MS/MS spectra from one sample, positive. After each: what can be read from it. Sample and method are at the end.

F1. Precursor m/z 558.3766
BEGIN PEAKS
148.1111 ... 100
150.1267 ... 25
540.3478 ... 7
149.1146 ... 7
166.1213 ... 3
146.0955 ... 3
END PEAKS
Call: Best ion formula, uncertain: C33H52NO6+. This ion alone may not settle the call. RT 384 s.
Annotated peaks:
- m/z 148.1111 C10H14N+
- m/z 150.1267 C10H16N+

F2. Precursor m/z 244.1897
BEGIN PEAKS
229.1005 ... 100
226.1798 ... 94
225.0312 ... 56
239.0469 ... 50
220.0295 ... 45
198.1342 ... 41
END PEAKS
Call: Ion formula C13H26NO3+; adduct and structure open. This scan alone may not settle the call. RT 384 s.

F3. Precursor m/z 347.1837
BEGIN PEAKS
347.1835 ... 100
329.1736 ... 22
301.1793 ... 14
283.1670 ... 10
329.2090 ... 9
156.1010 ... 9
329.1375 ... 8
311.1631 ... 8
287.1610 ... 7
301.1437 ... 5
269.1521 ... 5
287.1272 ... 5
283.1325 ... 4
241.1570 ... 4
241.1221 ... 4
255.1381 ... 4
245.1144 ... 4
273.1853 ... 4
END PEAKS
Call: Likely formula C20H26O5 ([M+H]+, ion C20H27O5+). RT 388 s.

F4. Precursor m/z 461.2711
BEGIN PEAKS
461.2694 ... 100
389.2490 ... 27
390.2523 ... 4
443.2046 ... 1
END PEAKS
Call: [M+Na]+ of C21H42O9; best candidate, uncertain: CCCCCCOCCOCCOCCOCCOCCOCCOCCC(=O)O. RT 390 s.
Ranked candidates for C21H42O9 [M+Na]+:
- CCCCCCOCCOCCOCCOCCOCCOCCOCCC(=O)O, p=51%
- CC(O)COC(C)COC(C)COC(C)COC(C)COC(C)COCCC(=O)O, p=3%
- other, p=46%
Annotated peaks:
- m/z 389.2490 C18H38NaO7+ (C3H4O2 lost)
- m/z 461.2694 precursor

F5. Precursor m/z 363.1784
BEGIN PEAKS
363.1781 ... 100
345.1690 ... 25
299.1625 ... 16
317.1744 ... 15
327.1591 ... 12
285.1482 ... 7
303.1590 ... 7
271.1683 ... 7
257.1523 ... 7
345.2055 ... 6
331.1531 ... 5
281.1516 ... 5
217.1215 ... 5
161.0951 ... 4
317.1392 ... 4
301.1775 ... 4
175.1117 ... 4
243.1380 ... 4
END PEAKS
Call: Likely formula C20H26O6 ([M+H]+, ion C20H27O6+). RT 392 s.

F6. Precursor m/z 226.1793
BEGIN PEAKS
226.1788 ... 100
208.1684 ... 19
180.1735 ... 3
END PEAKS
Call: Likely formula C13H23NO2 ([M+H]+, ion C13H24NO2+). RT 396 s.
Annotated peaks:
- m/z 180.1735 C12H22N+ (CH2O2 lost)
- m/z 208.1684 C13H22NO+ (H2O lost)
- m/z 226.1788 precursor

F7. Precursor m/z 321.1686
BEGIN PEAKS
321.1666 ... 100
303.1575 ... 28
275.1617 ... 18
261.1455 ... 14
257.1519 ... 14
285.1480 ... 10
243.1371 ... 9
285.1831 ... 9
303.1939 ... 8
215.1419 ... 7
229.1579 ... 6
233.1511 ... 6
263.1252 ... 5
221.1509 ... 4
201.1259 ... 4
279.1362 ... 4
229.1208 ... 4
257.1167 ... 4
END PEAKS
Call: Likely formula C18H24O5 ([M+H]+, ion C18H25O5+). RT 399 s.
Annotated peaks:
- m/z 201.1259 C14H17O+ (C4H8O4 lost)
- m/z 215.1419 C15H19O+ (C3H6O4 lost)
- m/z 229.1208 C15H17O2+ (C3H8O3 lost)
- m/z 229.1579 C16H21O+ (C2H4O4 lost)
- m/z 233.1511 C15H21O2+ (C3H4O3 lost)
- m/z 243.1371 C16H19O2+ (C2H6O3 lost)
- m/z 257.1519 C17H21O2+ (CH2O2 + H2O lost)
- m/z 263.1252 C15H19O4+ (C3H6O lost)
- m/z 275.1617 C17H23O3+ (CH2O2 lost)
- m/z 303.1575 C18H23O4+ (H2O lost)
- m/z 321.1666 precursor

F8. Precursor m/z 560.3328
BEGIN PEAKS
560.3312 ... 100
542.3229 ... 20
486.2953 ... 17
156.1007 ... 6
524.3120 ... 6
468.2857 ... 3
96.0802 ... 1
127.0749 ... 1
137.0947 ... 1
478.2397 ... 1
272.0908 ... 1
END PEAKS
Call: Fragments with one fitting formula: 156.1007 C8H14NO2+, 127.0749 C7H11O2+, 96.0802 C6H10N+. RT 403 s.

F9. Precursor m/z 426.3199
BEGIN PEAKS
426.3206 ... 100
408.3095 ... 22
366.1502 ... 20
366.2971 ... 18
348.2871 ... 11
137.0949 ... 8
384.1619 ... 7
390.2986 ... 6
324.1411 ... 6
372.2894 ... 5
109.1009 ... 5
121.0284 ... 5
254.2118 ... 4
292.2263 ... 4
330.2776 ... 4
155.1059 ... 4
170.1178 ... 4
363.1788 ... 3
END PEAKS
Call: Ion formula C24H44NO5+; adduct and structure open. RT 405 s.

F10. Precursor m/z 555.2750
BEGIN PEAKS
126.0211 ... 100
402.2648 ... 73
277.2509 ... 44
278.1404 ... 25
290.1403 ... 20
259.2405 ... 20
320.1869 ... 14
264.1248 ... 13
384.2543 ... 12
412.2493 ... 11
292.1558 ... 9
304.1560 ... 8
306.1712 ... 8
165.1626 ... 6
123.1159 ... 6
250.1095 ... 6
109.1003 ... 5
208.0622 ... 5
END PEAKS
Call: Likely formula C24H46N2O8S2 ([M+H]+, ion C24H47N2O8S2+). RT 407 s.
Annotated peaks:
- m/z 109.1003 C8H13+
- m/z 123.1159 C9H15+
- m/z 126.0211 C2H8NO3S+
- m/z 165.1626 C12H21+
- m/z 208.0622 C7H14NO4S+
- m/z 250.1095 C10H20NO4S+
- m/z 259.2405 C19H31+
- m/z 264.1248 C11H22NO4S+
- m/z 277.2509 C19H33O+
- m/z 278.1404 C12H24NO4S+
- m/z 290.1403 C13H24NO4S+
- m/z 292.1558 C13H26NO4S+
- m/z 304.1560 C14H26NO4S+
- m/z 306.1712 C14H28NO4S+
- m/z 320.1869 C15H30NO4S+
- m/z 384.2543 C21H38NO3S+ (C3H9NO5S lost)
- m/z 402.2648 C21H40NO4S+ (C3H7NO4S lost)
- m/z 412.2493 C22H38NO4S+ (C2H9NO4S lost)

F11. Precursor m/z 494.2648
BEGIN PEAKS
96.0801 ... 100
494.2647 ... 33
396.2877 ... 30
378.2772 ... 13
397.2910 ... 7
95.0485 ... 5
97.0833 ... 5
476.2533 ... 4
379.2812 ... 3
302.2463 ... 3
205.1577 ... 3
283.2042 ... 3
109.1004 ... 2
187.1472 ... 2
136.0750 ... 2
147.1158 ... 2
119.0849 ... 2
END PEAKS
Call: Neutral losses: H3PO4 to 396.2877. Candidate ion formulas, none certain: C26H41NO6P+ (88% of fragment height). If right, neutral C26H40NO6P, [M+H]+. If C26H41NO6P+: main product ions: 396.2877 C26H38NO2+, 96.0801 C6H10N+, 95.0485 C6H7O+. RT 408 s.

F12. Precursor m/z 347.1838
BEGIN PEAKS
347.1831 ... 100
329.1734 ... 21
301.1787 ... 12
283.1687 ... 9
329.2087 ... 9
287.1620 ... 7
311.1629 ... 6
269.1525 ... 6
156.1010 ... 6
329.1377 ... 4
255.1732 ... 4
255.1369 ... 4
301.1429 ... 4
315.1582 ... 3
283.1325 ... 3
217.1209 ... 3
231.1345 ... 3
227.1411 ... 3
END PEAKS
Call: Likely formula C20H26O5 ([M+H]+, ion C20H27O5+). RT 412 s.
Annotated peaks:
- m/z 217.1209 C14H17O2+ (C6H10O3 lost)
- m/z 227.1411 C16H19O+ (C4H8O4 lost)
- m/z 255.1369 C17H19O2+ (C3H8O3 lost)
- m/z 255.1732 C18H23O+ (C2H4O4 lost)
- m/z 269.1525 C18H21O2+ (C2H6O3 lost)
- m/z 287.1620 C18H23O3+ (C2H4O2 lost)
- m/z 301.1787 C19H25O3+ (CH2O2 lost)
- m/z 311.1629 C20H23O3+ (2 H2O lost)
- m/z 329.1734 C20H25O4+ (H2O lost)
- m/z 347.1831 precursor

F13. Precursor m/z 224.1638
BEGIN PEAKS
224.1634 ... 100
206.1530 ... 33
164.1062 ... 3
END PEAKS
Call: Likely formula C13H21NO2 ([M+H]+, ion C13H22NO2+). RT 424 s.
Annotated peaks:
- m/z 164.1062 C10H14NO+ (C3H8O lost)
- m/z 206.1530 C13H20NO+ (H2O lost)
- m/z 224.1634 precursor

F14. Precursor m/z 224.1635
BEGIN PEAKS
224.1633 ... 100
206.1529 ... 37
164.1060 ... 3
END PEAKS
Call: Likely formula C13H21NO2 ([M+H]+, ion C13H22NO2+). RT 434 s.
Annotated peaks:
- m/z 164.1060 C10H14NO+ (C3H8O lost)
- m/z 206.1529 C13H20NO+ (H2O lost)
- m/z 224.1633 precursor

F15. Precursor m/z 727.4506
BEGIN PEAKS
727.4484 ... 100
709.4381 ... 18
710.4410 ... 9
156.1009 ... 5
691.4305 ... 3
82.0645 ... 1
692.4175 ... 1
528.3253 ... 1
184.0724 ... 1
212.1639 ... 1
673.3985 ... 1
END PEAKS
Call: Likely formula C41H62N2O9 ([M+H]+, ion C41H63N2O9+). RT 439 s.
Annotated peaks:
- m/z 82.0645 C5H8N+
- m/z 156.1009 C8H14NO2+
- m/z 212.1639 C12H22NO2+
- m/z 709.4381 C41H61N2O8+ (H2O lost)
- m/z 727.4484 precursor

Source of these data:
Source given for the study: environmental samples
Instrument: LTQ Orbitrap Elite
Sample: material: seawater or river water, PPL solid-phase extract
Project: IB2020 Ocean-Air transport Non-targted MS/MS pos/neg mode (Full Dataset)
